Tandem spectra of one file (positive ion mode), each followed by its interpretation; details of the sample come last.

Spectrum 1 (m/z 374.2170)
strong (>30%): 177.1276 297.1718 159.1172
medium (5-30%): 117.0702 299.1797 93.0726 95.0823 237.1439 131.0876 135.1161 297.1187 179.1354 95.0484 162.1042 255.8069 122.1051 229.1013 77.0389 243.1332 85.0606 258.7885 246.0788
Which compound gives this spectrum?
Best ion formula, uncertain: C18H32NO7+. RT 4.5 min.

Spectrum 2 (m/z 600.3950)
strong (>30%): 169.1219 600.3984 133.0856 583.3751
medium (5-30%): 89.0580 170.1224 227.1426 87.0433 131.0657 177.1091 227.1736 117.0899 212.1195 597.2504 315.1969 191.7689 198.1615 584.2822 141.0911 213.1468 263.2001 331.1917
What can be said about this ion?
Low-mass fragments fit 141.0911 C8H13O2+, 87.0433 C4H7O2+. RT 4.7 min.

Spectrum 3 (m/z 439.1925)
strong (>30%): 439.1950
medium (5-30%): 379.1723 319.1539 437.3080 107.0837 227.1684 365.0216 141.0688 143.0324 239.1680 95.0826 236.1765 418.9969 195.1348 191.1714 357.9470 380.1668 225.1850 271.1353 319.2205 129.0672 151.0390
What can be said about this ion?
Precursor loses C2H4O2 to 379.1723. Best ion formula, uncertain: C20H32NaO9+. This scan alone may not settle the call. RT 4.5 min.

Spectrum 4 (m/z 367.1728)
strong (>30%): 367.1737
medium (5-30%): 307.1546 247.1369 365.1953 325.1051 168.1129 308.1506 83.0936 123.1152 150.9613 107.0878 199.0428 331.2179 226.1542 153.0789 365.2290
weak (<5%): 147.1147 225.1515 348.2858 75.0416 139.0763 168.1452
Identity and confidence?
Best ion formula, uncertain: C17H28NaO7+. This scan alone may not settle the call. RT 4.4 min.

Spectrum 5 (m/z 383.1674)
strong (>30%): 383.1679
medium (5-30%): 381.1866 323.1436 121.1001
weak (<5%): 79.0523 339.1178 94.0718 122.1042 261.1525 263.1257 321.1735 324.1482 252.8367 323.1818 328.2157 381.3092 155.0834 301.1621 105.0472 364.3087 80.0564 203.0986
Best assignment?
Best ion formula, uncertain: C17H28NaO8+. This scan alone may not settle the call. RT 4.6 min.

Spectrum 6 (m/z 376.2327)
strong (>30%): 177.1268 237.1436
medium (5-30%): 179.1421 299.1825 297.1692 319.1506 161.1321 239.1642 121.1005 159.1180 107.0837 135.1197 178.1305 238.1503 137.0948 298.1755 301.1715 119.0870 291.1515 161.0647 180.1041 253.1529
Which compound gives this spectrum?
Best ion formula, uncertain: C18H34NO7+. (p = 0.75). RT 4.6 min.

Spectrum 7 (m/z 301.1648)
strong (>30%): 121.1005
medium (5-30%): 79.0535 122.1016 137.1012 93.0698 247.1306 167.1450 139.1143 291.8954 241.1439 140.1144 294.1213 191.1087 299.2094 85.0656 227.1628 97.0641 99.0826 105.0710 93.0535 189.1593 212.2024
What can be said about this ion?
Precursor loses C6H12O6 to 121.1005. Best ion formula, uncertain: C15H25O6+. (p = 0.82). RT 4.6 min.

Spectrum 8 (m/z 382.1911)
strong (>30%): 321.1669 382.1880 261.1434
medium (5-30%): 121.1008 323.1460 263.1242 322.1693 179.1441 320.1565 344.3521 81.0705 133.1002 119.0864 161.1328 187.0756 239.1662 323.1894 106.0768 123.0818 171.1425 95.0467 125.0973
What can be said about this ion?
Ion C18H30NaO7+, likely [M+Na]+ of C18H30O7; structure open. What was isolated is the M+1 isotope of that ion. (p = 0.71). RT 4.7 min.

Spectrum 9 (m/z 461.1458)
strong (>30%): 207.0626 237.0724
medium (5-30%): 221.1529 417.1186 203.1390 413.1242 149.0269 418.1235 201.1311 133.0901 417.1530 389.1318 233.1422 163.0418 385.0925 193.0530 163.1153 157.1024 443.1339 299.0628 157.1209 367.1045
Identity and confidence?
Precursor loses H2O to 443.1339. Best ion formula, uncertain: C23H25O10+. This scan alone may not settle the call. Some main peaks are unassigned, so the spectrum may be mixed. RT 4.6 min.

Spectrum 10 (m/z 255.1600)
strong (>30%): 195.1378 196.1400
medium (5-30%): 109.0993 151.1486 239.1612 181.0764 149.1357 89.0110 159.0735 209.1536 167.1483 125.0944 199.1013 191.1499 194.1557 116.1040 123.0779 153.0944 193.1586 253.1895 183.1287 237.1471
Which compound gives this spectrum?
Precursor loses C2H4O2 to 195.1378. Best ion formula, uncertain: C14H23O4+. (p = 0.60). RT 4.5 min.

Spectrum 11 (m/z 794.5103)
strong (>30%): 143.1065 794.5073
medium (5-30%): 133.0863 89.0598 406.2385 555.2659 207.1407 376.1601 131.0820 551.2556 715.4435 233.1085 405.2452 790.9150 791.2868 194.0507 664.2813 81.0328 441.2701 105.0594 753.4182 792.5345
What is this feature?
Low-mass fragments fit 89.0598 C4H9O2+. Commonly read as 89.0598 (polyethylene glycol unit), though other structures fit. RT 4.5 min.

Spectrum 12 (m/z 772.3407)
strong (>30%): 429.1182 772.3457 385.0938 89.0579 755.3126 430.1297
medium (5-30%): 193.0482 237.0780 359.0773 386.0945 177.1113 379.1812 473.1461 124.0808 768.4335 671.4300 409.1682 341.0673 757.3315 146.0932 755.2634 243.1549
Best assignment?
Precursor loses NH3 to 755.3126. RT 4.4 min.

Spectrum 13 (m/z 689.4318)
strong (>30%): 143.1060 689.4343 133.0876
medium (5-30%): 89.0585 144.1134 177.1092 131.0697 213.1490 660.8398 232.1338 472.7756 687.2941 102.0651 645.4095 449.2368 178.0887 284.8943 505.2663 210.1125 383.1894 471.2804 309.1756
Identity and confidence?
Best ion formula, uncertain: C32H65O15+. Another ion of the same compound would help confirm this. (p = 0.80). RT 4.4 min.

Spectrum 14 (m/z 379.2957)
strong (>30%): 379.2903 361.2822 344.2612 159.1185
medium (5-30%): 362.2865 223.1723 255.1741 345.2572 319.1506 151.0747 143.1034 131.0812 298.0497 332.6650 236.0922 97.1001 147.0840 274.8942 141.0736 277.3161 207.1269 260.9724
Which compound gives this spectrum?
Low-mass fragments fit 131.0812 C5H11N2O2+, 97.1001 C7H13+. RT 4.4 min.

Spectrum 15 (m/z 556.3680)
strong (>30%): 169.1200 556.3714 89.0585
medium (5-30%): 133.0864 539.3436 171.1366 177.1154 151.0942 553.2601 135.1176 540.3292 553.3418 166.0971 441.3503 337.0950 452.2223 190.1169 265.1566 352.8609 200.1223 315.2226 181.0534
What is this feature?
Low-mass fragments fit 135.1176 C10H15+, 89.0585 C4H9O2+. Commonly read as 89.0585 (polyethylene glycol unit), though other structures fit. RT 4.6 min.

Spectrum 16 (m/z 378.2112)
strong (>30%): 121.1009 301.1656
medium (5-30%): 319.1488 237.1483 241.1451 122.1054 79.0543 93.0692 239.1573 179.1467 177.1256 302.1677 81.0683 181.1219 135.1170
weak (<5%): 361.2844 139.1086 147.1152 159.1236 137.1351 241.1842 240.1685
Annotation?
Best ion formula, uncertain: C17H32NO8+. (p = 0.51). RT 4.6 min.

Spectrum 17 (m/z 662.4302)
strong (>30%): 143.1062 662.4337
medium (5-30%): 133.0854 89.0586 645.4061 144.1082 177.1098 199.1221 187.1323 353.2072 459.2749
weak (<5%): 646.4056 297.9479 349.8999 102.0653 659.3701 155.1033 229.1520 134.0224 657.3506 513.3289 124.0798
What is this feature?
Tentatively CCCCCC(=O)OCCOCCOCCOCCOCCOCCOCCOCCOCCOCCOCCOCCO (C30H60O14, [M+NH4]+). (p = 0.66). RT 4.4 min.
Possible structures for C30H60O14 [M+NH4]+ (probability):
  CCCCCC(=O)OCCOCCOCCOCCOCCOCCOCCOCCOCCOCCOCCOCCO, p=0.66
  something else, p=0.34

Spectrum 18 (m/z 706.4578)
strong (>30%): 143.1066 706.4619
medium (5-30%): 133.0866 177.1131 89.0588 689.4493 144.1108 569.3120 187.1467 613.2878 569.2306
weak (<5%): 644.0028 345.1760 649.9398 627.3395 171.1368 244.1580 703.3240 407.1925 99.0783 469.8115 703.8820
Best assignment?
Best ion formula, uncertain: C32H68NO15+. This scan alone may not settle the call. (p = 0.82). RT 4.4 min.

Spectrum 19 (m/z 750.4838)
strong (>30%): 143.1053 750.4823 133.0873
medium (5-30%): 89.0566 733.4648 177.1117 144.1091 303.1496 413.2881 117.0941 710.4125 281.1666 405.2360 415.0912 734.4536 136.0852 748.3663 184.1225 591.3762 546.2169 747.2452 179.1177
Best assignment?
Best ion formula, uncertain: C34H72NO16+. This scan alone may not settle the call. (p = 0.87). RT 4.4 min.

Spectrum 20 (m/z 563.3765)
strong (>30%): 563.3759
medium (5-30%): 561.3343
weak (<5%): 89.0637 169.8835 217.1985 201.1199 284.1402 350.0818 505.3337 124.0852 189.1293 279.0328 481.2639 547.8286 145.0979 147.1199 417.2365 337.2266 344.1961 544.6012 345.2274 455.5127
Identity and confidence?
Composition C27H56NaO10+; not identified further. Another ion of the same compound would help confirm this. RT 4.7 min.

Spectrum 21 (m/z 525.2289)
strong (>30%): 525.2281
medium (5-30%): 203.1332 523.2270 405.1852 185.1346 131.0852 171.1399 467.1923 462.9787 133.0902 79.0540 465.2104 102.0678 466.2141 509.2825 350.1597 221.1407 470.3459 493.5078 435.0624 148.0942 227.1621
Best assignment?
Best ion formula, uncertain: C24H38NaO11+. This scan alone may not settle the call. RT 4.6 min.

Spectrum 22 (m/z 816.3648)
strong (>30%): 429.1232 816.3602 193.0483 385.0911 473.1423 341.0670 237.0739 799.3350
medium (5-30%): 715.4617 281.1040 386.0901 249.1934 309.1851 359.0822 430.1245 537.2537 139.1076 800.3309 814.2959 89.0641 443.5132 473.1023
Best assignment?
Precursor loses NH3 to 799.3350. Best ion formula, uncertain: C38H58NO18+. (p = 0.58). RT 4.5 min.

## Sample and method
Organism: Homo sapiens
MS platform: maXis
Preparation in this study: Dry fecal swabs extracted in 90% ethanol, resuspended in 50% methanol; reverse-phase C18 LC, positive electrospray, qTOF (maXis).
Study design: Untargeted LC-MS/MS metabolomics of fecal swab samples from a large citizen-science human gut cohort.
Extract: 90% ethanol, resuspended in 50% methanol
Material: feces
Clinical group: unhealthy (not otherwise specified)
Dataset: AmericanGut3K dataset
